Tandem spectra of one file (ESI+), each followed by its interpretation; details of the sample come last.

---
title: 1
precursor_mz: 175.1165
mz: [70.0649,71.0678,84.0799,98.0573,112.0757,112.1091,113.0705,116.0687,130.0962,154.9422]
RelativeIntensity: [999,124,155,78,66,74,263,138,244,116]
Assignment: Losses from the precursor: CH3NO to 130.0962. Likely Arginine, NC(N)=NCCCC(N)C(=O)O (C6H14N4O2, [M+H]+). Class: Carboxylic acids and derivatives. tR 0.2 min.
Ranked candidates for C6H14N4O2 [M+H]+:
- Arginine, NC(N)=NCCCC(N)C(=O)O 72%
- something else 28%

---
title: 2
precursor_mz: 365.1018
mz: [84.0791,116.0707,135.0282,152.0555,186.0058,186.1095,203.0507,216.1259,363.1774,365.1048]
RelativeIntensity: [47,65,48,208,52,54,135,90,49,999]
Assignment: Losses from the precursor: C6H10O5 to 203.0507. No formula scored well. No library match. tR 0.2 min.

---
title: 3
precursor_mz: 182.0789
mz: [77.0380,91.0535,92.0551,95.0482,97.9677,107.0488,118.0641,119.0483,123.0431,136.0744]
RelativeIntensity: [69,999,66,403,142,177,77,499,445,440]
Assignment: Losses from the precursor: CH2O2 to 136.0744, C2H5NO2 to 107.0488. Likely Tyrosine, NC(Cc1ccc(O)cc1)C(=O)O (C9H11NO3, [M+H]+). tR 0.3 min.
Ranked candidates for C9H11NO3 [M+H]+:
- Tyrosine, NC(Cc1ccc(O)cc1)C(=O)O 89%
- something else 11%

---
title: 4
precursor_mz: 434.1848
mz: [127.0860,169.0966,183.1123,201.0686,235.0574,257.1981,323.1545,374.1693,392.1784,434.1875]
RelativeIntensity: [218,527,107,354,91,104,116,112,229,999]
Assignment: Peaks explained: 323.1545 C12H27N4O2S2+, 169.0966 C8H13N2O2+, 127.0860 C6H11N2O+. Ion C17H32N5O4S2+, likely [M+H]+ of C17H31N5O4S2; structure open. tR 0.4 min.

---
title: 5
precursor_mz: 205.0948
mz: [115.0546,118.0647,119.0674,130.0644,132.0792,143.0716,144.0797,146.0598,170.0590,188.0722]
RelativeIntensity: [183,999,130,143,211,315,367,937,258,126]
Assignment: Losses from the precursor: H2O + NH3 to 170.0590, C2H5NO2 to 130.0644. Peaks explained: 170.0590 C11H8NO+, 146.0598 C9H8NO+, 144.0797 C10H10N+, 132.0792 C9H10N+, 130.0644 C9H8N+, 118.0647 C8H8N+. Likely Tryptophan, NC(Cc1c[nH]c2ccccc12)C(=O)O (C11H12N2O2, [M+H]+). Class: Indoles and derivatives. tR 0.9 min.
Ranked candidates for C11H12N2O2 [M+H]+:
- Tryptophan, NC(Cc1c[nH]c2ccccc12)C(=O)O 71%
- something else 29%

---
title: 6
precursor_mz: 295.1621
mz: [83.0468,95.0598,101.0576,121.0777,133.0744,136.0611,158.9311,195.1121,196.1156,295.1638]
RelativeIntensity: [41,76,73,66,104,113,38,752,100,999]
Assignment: Ion formula probably C15H23N2O4+. This scan alone may not settle the call. tR 2.4 min.

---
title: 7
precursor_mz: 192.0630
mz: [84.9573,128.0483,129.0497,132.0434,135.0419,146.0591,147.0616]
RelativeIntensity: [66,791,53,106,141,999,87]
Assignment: Losses from the precursor: CH2O2 to 146.0591, C2H4O2 to 132.0434, CH2O2 + H2O to 128.0483. Fragment formulas: 146.0591 C9H8NO+, 132.0434 C8H6NO+, 128.0483 C9H6N+. Likely (2-oxo-2,3-dihydro-1H-indol-3-yl)acetic acid, O=C(O)CC1C(O)=Nc2ccccc21 (C10H9NO3, [M+H]+). tR 2.6 min.
Ranked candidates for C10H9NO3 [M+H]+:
- (2-oxo-2,3-dihydro-1H-indol-3-yl)acetic acid, O=C(O)CC1C(O)=Nc2ccccc21 87%
- something else 13%

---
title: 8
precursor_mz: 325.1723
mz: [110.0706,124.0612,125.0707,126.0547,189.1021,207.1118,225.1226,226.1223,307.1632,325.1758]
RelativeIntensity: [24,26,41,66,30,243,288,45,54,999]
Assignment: Losses from the precursor: H2O to 307.1632. Small ions: 126.0547 C6H8NO2+, 125.0707 C6H9N2O+. Tentative formulas, best first: C16H25N2O5+ (54% of fragment height). If right, neutral C16H24N2O5, [M+H]+. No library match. tR 2.7 min.

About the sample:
Species: Mus musculus
Acquired on: maXis
Sample: material: cecal contents; genotype: TH-Cre; treatment: activating DREADD virus with C21; time: day 10 final
MassIVE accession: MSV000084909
